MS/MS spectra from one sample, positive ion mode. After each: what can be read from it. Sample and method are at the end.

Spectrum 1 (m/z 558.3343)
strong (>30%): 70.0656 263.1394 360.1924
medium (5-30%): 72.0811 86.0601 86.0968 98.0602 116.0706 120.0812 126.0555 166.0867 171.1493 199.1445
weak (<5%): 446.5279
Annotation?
Fragments with one fitting formula: 171.1493 C9H19N2O+, 166.0867 C9H12NO2+, 126.0555 C6H8NO2+, 120.0812 C8H10N+, 116.0706 C5H10NO2+, 98.0602 C5H8NO+, 86.0968 C5H12N+, 86.0601 C4H8NO+, 72.0811 C4H10N+, 70.0656 C4H8N+. Commonly read as 86.0968 (leucine or isoleucine immonium), 70.0656 (proline immonium), though other structures fit. No formula scored well. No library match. RT = 356 s

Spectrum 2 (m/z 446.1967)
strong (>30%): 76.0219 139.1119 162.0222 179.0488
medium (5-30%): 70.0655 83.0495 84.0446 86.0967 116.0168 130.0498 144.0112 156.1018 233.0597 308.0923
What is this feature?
Likely formula C19H31N3O7S ([M+H]+, ion C19H32N3O7S+). Likely class: Carboxylic acids and derivatives. (p = 0.81). RT = 357 s.
Assigned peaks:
- 308.0923 C10H18N3O6S+
- 162.0222 C5H8NO3S+
- 156.1018 C8H14NO2+
- 144.0112 C5H6NO2S+
- 139.1119 C9H15O+
- 130.0498 C5H8NO3+
- 116.0168 C4H6NOS+
- 86.0967 C5H12N+
- 84.0446 C4H6NO+
- 83.0495 C5H7O+
- 76.0219 C2H6NS+
- 70.0655 C4H8N+
Chance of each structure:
- GSHNA, CCCCCC1OC(O)CC1SCC(NC(=O)CCC(N)C(=O)O)C(=O)NCC(=O)O as [M+H-H2O]+, p=0.06
- CCCCC=CC(CC=O)SCC(NC(=O)CCC(N)C(=O)O)C(=O)NCC(=O)O as [M+H]+, p=0.04
- 4-hydroxynonenal glutathione, CCCCCC(O)C(CC=O)SCC(NC(=O)CCC(N)C(=O)O)C(=O)NCC(=O)O as [M+H-H2O]+, p=0.03
- none of these, p=0.87

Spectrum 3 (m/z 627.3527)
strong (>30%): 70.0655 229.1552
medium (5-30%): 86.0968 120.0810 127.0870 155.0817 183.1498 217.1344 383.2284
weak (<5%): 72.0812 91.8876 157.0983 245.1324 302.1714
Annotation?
Likely Isoleucine, L-prolyl-phenylalanyl-prolylglycyl-prolyl-, CCC(C)C(NC(=O)C1CCCN1C(=O)CNC(=O)C1CCCN1C(=O)C(Cc1ccccc1)NC(=O)C1CCCN1)C(=O)O or a close isomer (C32H46N6O7, [M+H]+). (p = 0.73). RT = 360 s.
Assigned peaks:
- 383.2284 C18H31N4O5+
- 302.1714 C13H24N3O5+
- 245.1324 C19H17+
- 229.1552 C11H21N2O3+
- 217.1344 C13H17N2O+
- 183.1498 C10H19N2O+
- 157.0983 C7H13N2O2+
- 155.0817 C7H11N2O2+
- 127.0870 C6H11N2O+
- 120.0810 C8H10N+
- 86.0968 C5H12N+
- 72.0812 C4H10N+
- 70.0655 C4H8N+
Chance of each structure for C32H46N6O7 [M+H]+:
- Isoleucine, L-prolyl-phenylalanyl-prolylglycyl-prolyl-, CCC(C)C(NC(=O)C1CCCN1C(=O)CNC(=O)C1CCCN1C(=O)C(Cc1ccccc1)NC(=O)C1CCCN1)C(=O)O, p=0.73
- none of these, p=0.27

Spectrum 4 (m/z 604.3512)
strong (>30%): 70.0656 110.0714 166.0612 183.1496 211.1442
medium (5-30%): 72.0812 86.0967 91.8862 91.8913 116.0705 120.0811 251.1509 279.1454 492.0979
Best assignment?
Fragments with one fitting formula: 120.0811 C8H10N+, 116.0705 C5H10NO2+, 110.0714 C5H8N3+, 86.0967 C5H12N+, 72.0812 C4H10N+, 70.0656 C4H8N+. Commonly read as 110.0714 (histidine immonium), 86.0967 (leucine or isoleucine immonium), 70.0656 (proline immonium), though other structures fit. No formula scored well. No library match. RT = 361 s

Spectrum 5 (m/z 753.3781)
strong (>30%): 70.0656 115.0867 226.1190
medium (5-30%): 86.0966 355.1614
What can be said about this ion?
Best ion formula, uncertain: C33H53N8O12+. Likely class: Polypeptides. (p = 0.89). RT = 361 s.
Assigned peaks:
- 226.1190 C10H16N3O3+
- 115.0867 C5H11N2O+
- 86.0966 C5H12N+
- 70.0656 C4H8N+

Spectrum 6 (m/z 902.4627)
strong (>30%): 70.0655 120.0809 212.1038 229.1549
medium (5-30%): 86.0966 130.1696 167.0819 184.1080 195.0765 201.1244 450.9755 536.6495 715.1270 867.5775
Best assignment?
Tentatively CCC(C)C(NC(=O)C1CCCN1C(=O)C(CC(N)=O)NC(=O)C1CCCN1C(=O)C(NC(=O)C(CC(=O)O)NC(=O)C(CO)NC(=O)C(N)Cc1ccccc1)C(C)CC)C(=O)O or a related isomer (C42H63N9O13, [M+H]+). Likely class: Peptidomimetics. (p = 0.51). RT = 363 s.
Assigned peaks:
- 229.1549 C11H21N2O3+
- 212.1038 C9H14N3O3+
- 201.1244 C9H17N2O3+
- 195.0765 C9H11N2O3+
- 184.1080 C8H14N3O2+
- 167.0819 C8H11N2O2+
- 120.0809 C8H10N+
- 86.0966 C5H12N+
- 70.0655 C4H8N+
Chance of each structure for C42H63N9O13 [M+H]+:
- CCC(C)C(NC(=O)C1CCCN1C(=O)C(CC(N)=O)NC(=O)C1CCCN1C(=O)C(NC(=O)C(CC(=O)O)NC(=O)C(CO)NC(=O)C(N)Cc1ccccc1)C(C)CC)C(=O)O, p=0.28
- CCC(C)C(NC(=O)C(CC(=O)O)NC(=O)C(CO)NC(=O)C(N)Cc1ccccc1)C(=O)N1CCCC1C(=O)NC(CC(N)=O)C(=O)N1CCCC1C(=O)NC(CC(C)C)C(=O)O (in silico), p=0.03
- none of these, p=0.69

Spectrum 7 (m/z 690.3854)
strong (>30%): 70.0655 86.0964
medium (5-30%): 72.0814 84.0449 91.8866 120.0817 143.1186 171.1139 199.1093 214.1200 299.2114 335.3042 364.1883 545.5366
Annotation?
Fragments with one fitting formula: 143.1186 C7H15N2O+, 86.0964 C5H12N+, 84.0449 C4H6NO+, 72.0814 C4H10N+, 70.0655 C4H8N+. Commonly read as 86.0964 (leucine or isoleucine immonium), 70.0655 (proline immonium), though other structures fit. No formula scored well. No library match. RT = 369 s

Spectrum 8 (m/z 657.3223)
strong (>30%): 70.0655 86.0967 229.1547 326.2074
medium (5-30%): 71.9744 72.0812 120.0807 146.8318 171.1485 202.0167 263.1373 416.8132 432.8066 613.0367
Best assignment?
Likely formula C30H46N6O9 ([M+Na]+, ion C30H46N6NaO9+). Another ion of the same compound would help confirm this. (p = 0.73). RT = 369 s.
Assigned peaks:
- 326.2074 C16H28N3O4+
- 263.1373 C12H20N2NaO3+
- 229.1547 C11H21N2O3+
- 171.1485 C9H19N2O+
- 120.0807 C8H10N+
- 86.0967 C5H12N+
- 72.0812 C4H10N+
- 70.0655 C4H8N+

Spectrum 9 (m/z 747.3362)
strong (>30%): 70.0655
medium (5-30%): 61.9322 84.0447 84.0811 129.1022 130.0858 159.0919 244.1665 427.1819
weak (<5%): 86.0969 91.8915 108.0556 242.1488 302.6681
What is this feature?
Best ion formula, uncertain: C35H51N6O10S+. (p = 0.59). RT = 372 s.
Assigned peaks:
- 244.1665 C11H22N3O3+
- 159.0919 C10H11N2+
- 130.0858 C6H12NO2+
- 129.1022 C6H13N2O+
- 108.0556 C5H6N3+
- 86.0969 C5H12N+
- 84.0811 C5H10N+
- 84.0447 C4H6NO+
- 70.0655 C4H8N+

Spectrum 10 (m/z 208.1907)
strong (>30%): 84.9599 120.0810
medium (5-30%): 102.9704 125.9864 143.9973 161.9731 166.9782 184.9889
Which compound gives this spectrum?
Best ion formula, uncertain: C10H26NO3+. The call may need more than this one scan. Much of the strong signal is not assigned to this ion. RT = 372 s

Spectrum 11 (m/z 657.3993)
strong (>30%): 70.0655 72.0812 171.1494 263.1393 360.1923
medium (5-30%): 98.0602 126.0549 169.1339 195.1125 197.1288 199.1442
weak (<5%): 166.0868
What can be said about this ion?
Tentatively CC(C)C(N)C(=O)NC(C(=O)NC(C(=O)N1CCCC1C(=O)N1CCCC1C(=O)NC(Cc1ccccc1)C(=O)O)C(C)C)C(C)C or a related isomer (C34H52N6O7, [M+H]+). (p = 0.68). RT = 374 s.
Assigned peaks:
- 360.1923 C19H26N3O4+
- 263.1393 C14H19N2O3+
- 199.1442 C10H19N2O2+
- 197.1288 C10H17N2O2+
- 195.1125 C10H15N2O2+
- 171.1494 C9H19N2O+
- 169.1339 C9H17N2O+
- 166.0868 C9H12NO2+
- 126.0549 C6H8NO2+
- 98.0602 C5H8NO+
- 72.0812 C4H10N+
- 70.0655 C4H8N+
Chance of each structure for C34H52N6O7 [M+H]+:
- CC(C)C(N)C(=O)NC(C(=O)NC(C(=O)N1CCCC1C(=O)N1CCCC1C(=O)NC(Cc1ccccc1)C(=O)O)C(C)C)C(C)C, p=0.68
- none of these, p=0.32

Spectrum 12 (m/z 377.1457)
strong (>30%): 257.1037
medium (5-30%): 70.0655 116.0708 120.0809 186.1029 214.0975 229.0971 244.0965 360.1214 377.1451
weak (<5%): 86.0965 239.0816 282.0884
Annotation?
Tentatively Riboflavin, Cc1cc2nc3c(=O)[nH]c(=O)nc-3n(CC(O)C(O)C(O)CO)c2cc1C (C17H20N4O6, [M+H]+). A better scan would help confirm this. (p = 0.61). RT = 376 s.
Assigned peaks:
- 377.1451 C17H21N4O6+ precursor
- 282.0884 C15H12N3O3+ (C2H9NO3 lost)
- 257.1037 C13H13N4O2+
- 244.0965 C14H14NO3+
- 239.0816 C14H11N2O2+
- 229.0971 C13H13N2O2+
- 214.0975 C12H12N3O+
- 186.1029 C11H12N3+
- 120.0809 C8H10N+
- 116.0708 C5H10NO2+
- 86.0965 C5H12N+
- 70.0655 C4H8N+
Chance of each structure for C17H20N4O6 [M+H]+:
- Riboflavin, Cc1cc2nc3c(=O)[nH]c(=O)nc-3n(CC(O)C(O)C(O)CO)c2cc1C, p=0.61
- none of these, p=0.39

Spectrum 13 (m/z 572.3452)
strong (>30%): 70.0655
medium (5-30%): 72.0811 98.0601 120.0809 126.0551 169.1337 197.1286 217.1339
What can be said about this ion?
Tentatively CC(C)CC(NC(=O)C(Cc1ccccc1)NC(=O)C1CCCN1C(=O)C1CCCN1C(=O)C(N)C(C)C)C(=O)O or a related isomer (C30H45N5O6, [M+H]+). (p = 0.59). RT = 381 s.
Assigned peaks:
- 217.1339 C13H17N2O+
- 197.1286 C10H17N2O2+
- 169.1337 C9H17N2O+
- 126.0551 C6H8NO2+
- 120.0809 C8H10N+
- 98.0601 C5H8NO+
- 72.0811 C4H10N+
- 70.0655 C4H8N+
Chance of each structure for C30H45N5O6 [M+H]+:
- CC(C)CC(NC(=O)C(Cc1ccccc1)NC(=O)C1CCCN1C(=O)C1CCCN1C(=O)C(N)C(C)C)C(=O)O, p=0.59
- none of these, p=0.41

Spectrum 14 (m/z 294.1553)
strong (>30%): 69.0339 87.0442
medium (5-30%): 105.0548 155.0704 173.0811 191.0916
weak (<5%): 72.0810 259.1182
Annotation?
Likely 3R-[3R-(3R-Hydroxybutyryloxy)-butyryloxy)buteric acid, CC(O)CC(=O)OC(C)CC(=O)OC(C)CC(=O)O (C12H20O7, [M+NH4]+). (p = 0.71). RT = 383 s.
Assigned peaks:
- 259.1182 C12H19O6+ (H2O + NH3 lost)
- 191.0916 C8H15O5+
- 173.0811 C8H13O4+
- 155.0704 C8H11O3+
- 105.0548 C4H9O3+
- 87.0442 C4H7O2+
- 69.0339 C4H5O+
Chance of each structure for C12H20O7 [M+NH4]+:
- 3R-[3R-(3R-Hydroxybutyryloxy)-butyryloxy)buteric acid, CC(O)CC(=O)OC(C)CC(=O)OC(C)CC(=O)O, p=0.71
- 2-[3-(4-hydroxybutanoyloxy)butanoyloxy]butanoic acid, CCC(OC(=O)CC(C)OC(=O)CCCO)C(=O)O, p=0.04
- none of these, p=0.25

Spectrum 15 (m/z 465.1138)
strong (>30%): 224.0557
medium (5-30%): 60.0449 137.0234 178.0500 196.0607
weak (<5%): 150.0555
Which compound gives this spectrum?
Tentatively 2,3-dihydroxy-N-benzoylserine dimer, O=C(NC(COC(=O)C(CO)NC(=O)c1cccc(O)c1O)C(=O)O)c1cccc(O)c1O (C20H20N2O11, [M+H]+). (p = 0.57). RT = 386 s.
Assigned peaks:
- 224.0557 C10H10NO5+
- 196.0607 C9H10NO4+
- 178.0500 C9H8NO3+
- 150.0555 C8H8NO2+
- 137.0234 C7H5O3+
- 60.0449 C2H6NO+
Chance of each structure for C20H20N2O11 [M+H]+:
- 2,3-dihydroxy-N-benzoylserine dimer, O=C(NC(COC(=O)C(CO)NC(=O)c1cccc(O)c1O)C(=O)O)c1cccc(O)c1O, p=0.57
- none of these, p=0.43

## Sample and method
Source given for the study: 818|Bacteroides thetaiotaomicron
Acquired on: Q Exactive
Treatment: Beef extract
Method: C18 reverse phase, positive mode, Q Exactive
Medium: PSB
Extract: C18 SPE, methanol-water (1:1)
Time: 72 h
Data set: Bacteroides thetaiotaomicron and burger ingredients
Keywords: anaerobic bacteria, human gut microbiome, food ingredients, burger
